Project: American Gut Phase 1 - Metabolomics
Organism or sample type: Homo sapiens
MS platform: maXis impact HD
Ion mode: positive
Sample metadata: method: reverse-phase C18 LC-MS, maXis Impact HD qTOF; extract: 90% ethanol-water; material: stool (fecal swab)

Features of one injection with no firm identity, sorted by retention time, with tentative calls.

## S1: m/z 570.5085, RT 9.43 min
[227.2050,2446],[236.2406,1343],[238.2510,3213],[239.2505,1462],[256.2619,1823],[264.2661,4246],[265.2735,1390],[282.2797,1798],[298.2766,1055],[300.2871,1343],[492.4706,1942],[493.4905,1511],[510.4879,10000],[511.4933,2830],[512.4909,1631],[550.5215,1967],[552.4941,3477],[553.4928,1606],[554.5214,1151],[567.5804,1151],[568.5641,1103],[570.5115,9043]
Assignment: Tentative composition C34H68NO5+.

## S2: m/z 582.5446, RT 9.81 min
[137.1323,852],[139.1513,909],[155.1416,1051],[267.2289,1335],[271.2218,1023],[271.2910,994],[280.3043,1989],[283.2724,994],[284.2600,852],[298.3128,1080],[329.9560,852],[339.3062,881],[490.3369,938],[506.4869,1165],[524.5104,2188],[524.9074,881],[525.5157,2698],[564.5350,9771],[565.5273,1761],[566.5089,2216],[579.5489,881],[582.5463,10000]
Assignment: Composition C36H72NO4+; not identified further.

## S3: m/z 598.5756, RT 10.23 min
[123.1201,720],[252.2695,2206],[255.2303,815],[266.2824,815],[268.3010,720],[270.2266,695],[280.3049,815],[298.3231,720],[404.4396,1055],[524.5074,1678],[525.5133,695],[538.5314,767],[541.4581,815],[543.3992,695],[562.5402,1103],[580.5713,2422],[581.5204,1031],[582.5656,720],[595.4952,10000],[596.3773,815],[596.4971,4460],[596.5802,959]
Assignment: Tentative composition C37H76NO4+.
